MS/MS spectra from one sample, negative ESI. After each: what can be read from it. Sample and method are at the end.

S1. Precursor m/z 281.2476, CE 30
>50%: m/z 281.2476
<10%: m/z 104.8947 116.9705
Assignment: Composition C18H33O2-; not identified further. This scan alone may not settle the call. Observed at 6.4 min.

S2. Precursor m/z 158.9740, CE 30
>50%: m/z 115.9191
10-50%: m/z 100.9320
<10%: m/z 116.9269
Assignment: Likely inorganic or metal-containing ion. Observed at 6.4 min.

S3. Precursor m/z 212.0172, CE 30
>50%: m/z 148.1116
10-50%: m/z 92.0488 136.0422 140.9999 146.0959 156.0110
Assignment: No annotation. The spectrum may be mixed. Observed at 6.4 min.

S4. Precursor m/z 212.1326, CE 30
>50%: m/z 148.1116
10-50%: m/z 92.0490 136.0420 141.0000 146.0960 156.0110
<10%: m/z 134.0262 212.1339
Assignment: No annotation. The spectrum may be mixed. Observed at 6.5 min.

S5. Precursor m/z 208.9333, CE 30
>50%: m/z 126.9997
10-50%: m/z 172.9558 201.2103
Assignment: Likely inorganic or metal-containing ion. This scan alone may not settle the call. Observed at 6.5 min.

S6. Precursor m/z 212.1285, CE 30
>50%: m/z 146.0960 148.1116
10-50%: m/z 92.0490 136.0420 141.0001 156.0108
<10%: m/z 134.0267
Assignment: Mass differences fit CH2O2 + H2O to 148.1116. Formula candidates: C11H18NO3- 0.76. Top candidate: [M-H]- of C11H19NO3. If C11H18NO3-: fragments: 148.1116 C10H14N-, 146.0960 C10H12N-, 92.0490 C6H6N-. The spectrum may be mixed. Observed at 6.5 min.

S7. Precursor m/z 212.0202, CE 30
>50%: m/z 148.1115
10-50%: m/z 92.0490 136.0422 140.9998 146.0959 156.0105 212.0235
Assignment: Not annotated. The spectrum may be mixed. Observed at 6.5 min.

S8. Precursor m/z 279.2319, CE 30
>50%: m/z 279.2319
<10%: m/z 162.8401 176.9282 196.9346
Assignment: Tentative composition C18H31O2-. Observed at 6.5 min.

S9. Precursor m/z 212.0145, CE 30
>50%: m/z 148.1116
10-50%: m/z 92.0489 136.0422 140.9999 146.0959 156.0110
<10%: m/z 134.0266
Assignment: No confident match or formula. The spectrum may be mixed. Observed at 6.5 min.

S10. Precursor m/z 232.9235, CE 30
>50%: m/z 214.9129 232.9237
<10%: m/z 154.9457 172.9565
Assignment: Likely inorganic or metal-containing ion. Observed at 6.5 min.

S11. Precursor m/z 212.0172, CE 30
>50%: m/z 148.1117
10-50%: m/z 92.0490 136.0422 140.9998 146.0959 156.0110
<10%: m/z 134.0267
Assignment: Unassigned. The spectrum may be mixed. Observed at 6.5 min.

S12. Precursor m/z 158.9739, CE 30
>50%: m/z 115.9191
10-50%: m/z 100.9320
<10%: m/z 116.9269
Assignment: Likely inorganic or metal-containing ion. Observed at 6.5 min.

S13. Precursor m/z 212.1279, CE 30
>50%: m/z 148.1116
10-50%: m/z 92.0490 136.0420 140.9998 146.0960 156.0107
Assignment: Mass differences fit CH2O2 + H2O to 148.1116. The spectrum may be mixed. Observed at 6.5 min.

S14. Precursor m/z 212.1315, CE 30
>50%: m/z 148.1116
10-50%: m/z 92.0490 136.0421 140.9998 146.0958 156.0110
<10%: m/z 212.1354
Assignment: No annotation. The spectrum may be mixed. Observed at 6.5 min.

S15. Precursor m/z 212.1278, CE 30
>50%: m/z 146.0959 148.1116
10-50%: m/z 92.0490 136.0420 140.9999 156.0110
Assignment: Mass differences fit CH2O2 + H2O to 148.1116. The spectrum may be mixed. Observed at 6.5 min.

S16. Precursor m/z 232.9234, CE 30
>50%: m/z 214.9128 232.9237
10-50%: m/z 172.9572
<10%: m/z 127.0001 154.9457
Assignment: Likely inorganic or metal-containing ion. Observed at 6.5 min.

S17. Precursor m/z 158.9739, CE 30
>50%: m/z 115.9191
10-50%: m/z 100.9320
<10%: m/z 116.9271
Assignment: Likely inorganic or metal-containing ion. Observed at 6.5 min.

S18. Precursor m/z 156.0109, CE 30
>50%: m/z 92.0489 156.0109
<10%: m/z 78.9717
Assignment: Formula candidates: C6H6NO2S- 0.78. Top candidate: [M-H]- of C6H7NO2S. Observed at 6.5 min.

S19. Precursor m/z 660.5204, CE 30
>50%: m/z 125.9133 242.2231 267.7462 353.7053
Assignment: Likely inorganic or metal-containing ion. Observed at 6.5 min.

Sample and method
Species: Homo sapiens
Instrument: Thermo Q Exactive Plus Orbitrap
Preparation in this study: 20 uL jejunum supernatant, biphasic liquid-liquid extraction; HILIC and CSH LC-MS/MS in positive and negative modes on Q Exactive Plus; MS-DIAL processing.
Material: jejunum lumen supernatant
Method: CSH, negative mode
Time: time point 14
Run details: factor: Time point 14
Data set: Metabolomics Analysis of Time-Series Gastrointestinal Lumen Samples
